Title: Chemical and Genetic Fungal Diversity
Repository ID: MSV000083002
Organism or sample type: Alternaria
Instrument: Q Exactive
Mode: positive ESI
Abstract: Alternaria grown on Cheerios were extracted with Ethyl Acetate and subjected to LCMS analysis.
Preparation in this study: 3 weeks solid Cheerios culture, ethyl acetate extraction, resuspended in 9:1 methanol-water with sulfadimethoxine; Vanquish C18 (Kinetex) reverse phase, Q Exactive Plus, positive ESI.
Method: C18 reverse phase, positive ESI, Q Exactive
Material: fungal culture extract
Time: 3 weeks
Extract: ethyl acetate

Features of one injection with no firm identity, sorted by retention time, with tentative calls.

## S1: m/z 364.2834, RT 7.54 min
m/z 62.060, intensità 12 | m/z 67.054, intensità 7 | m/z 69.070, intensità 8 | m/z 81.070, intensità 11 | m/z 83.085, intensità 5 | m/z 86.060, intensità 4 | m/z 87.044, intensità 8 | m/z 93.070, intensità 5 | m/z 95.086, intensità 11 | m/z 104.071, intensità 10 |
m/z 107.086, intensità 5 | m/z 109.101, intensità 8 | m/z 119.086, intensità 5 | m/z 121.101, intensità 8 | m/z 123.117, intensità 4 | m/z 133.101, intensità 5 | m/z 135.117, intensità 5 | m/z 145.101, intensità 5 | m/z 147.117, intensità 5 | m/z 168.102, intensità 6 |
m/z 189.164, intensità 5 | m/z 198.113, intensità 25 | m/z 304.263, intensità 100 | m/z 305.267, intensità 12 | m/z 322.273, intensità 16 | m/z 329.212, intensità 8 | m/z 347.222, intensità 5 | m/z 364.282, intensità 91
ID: Neutral losses: C2H2O to 322.273, C2H4O2 to 304.263. Small ions: 168.102 C9H14NO2+, 147.117 C11H15+, 133.101 C10H13+, 119.086 C9H11+, 109.101 C8H13+, 107.086 C8H11+, 104.071 C4H10NO2+, 95.086 C7H11+, 93.070 C7H9+, 87.044 C4H7O2+, 81.070 C6H9+, 69.070 C5H9+, 67.054 C5H7+, 62.060 C2H8NO+.

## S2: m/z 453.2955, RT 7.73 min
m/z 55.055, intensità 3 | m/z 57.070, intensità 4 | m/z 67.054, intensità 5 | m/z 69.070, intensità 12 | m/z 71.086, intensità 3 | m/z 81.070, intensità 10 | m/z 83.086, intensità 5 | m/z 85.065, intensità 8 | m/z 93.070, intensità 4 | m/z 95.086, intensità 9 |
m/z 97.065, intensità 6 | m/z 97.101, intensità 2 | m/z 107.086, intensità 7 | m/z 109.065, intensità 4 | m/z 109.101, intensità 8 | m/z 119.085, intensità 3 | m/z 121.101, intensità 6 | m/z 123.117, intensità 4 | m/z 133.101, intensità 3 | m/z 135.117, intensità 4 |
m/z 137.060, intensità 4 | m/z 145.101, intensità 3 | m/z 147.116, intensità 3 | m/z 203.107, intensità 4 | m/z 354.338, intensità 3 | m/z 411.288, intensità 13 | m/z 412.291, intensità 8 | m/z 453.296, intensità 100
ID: Small ions: 147.116 C11H15+, 145.101 C11H13+, 137.060 C8H9O2+, 135.117 C10H15+, 133.101 C10H13+, 123.117 C9H15+, 119.085 C9H11+, 109.101 C8H13+, 109.065 C7H9O+, 107.086 C8H11+, 97.101 C7H13+, 97.065 C6H9O+, 95.086 C7H11+, 93.070 C7H9+, 85.065 C5H9O+, 83.086 C6H11+, 81.070 C6H9+, 71.086 C5H11+, 69.070 C5H9+, 67.054 C5H7+, 57.070 C4H9+, 55.055 C4H7+.

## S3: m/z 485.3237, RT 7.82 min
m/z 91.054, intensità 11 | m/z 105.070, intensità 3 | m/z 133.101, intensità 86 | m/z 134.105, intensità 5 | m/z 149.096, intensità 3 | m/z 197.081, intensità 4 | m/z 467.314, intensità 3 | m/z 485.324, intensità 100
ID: Likely formula C28H46O5 ([M+Na]+, ion C28H46NaO5+).
Fragment ions: 91.054: C7H7+; 133.101: C10H13+; 197.081: C10H13O4+; 485.324: precursor

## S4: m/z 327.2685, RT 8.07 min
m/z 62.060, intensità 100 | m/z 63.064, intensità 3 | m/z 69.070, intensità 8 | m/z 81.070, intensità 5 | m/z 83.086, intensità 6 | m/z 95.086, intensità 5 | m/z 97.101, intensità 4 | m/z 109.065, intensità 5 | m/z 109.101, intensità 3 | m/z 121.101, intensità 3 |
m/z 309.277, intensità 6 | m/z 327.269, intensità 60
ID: Ion formula probably C23H35O+. This ion alone may not settle the call. Much of the strong signal is not assigned to this ion.

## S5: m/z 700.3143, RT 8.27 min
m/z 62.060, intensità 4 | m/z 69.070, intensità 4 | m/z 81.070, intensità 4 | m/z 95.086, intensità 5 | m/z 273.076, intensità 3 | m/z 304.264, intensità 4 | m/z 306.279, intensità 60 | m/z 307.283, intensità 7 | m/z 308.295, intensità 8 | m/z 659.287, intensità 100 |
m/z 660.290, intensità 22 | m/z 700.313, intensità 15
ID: Candidate ion formulas, none certain: C28H50N3O17+ (score 0.09, explains 86%).

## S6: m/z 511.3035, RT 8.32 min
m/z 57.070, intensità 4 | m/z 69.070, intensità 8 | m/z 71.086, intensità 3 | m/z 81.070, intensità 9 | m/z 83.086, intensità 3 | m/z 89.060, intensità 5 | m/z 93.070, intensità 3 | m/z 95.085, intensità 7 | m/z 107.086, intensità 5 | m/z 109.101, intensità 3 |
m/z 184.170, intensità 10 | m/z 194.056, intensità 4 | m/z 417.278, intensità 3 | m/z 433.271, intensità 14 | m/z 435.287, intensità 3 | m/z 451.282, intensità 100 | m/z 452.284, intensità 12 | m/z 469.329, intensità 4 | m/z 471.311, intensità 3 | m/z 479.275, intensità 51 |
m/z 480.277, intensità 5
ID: Neutral losses: C2H4O2 to 451.282. Small ions: 95.085 C7H11+, 81.070 C6H9+, 69.070 C5H9+.

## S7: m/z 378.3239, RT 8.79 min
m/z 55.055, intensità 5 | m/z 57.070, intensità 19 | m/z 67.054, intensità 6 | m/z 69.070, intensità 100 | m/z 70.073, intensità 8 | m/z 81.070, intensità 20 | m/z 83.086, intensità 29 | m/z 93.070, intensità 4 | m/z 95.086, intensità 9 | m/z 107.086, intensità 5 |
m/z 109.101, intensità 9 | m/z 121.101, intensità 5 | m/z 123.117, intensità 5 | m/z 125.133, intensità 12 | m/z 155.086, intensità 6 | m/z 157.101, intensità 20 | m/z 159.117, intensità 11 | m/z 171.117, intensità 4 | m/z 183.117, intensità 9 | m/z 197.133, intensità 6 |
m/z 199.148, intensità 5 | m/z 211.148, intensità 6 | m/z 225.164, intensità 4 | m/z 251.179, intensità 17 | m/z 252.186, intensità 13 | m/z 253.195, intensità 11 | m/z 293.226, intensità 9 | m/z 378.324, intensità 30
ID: Ion formula probably C28H41+. What was isolated is the M+1 isotope of that ion.

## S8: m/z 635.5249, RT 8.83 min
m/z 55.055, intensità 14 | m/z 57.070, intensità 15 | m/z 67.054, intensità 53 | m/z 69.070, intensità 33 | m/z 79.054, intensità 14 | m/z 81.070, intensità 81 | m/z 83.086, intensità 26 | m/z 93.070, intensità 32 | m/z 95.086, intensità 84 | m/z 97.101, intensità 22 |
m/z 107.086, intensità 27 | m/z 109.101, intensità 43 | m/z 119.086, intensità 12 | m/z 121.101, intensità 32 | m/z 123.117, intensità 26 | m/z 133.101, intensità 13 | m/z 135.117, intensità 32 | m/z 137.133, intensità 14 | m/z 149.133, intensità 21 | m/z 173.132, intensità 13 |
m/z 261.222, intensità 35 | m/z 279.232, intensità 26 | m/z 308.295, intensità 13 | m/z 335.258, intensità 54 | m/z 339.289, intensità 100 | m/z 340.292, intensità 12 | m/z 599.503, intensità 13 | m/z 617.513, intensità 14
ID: Ion formula probably C39H71O6+.
Fragment ions: 55.055: C4H7+; 57.070: C4H9+; 67.054: C5H7+; 69.070: C5H9+; 79.054: C6H7+; 81.070: C6H9+; 83.086: C6H11+; 93.070: C7H9+; 95.086: C7H11+; 97.101: C7H13+; 107.086: C8H11+; 109.101: C8H13+; 119.086: C9H11+; 123.117: C9H15+; 133.101: C10H13+; 135.117: C10H15+; 137.133: C10H17+; 149.133: C11H17+; 173.132: C13H17+; 261.222: C18H29O+; 279.232: C18H31O2+; 335.258: C21H35O3+; 339.289: C21H39O3+; 599.503: C39H67O4+; 617.513: C39H69O5+

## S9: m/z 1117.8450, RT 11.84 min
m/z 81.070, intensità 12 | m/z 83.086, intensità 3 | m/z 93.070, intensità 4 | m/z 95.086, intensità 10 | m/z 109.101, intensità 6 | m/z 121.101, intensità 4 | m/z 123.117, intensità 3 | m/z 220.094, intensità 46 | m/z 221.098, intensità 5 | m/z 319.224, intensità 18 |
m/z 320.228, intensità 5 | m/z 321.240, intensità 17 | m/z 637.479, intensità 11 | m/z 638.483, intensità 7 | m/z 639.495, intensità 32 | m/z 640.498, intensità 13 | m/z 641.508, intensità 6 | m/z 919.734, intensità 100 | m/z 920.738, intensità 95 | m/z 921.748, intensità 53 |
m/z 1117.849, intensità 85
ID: Small ions: 109.101 C8H13+, 95.086 C7H11+, 81.070 C6H9+.

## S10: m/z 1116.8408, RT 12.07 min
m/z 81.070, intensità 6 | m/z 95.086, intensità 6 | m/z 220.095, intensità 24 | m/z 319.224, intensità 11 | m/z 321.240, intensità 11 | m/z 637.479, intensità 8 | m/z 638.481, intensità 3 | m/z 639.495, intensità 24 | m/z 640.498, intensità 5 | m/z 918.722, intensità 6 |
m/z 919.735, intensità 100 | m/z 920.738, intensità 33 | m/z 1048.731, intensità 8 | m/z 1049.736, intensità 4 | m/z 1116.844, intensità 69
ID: Small ions: 95.086 C7H11+, 81.070 C6H9+.
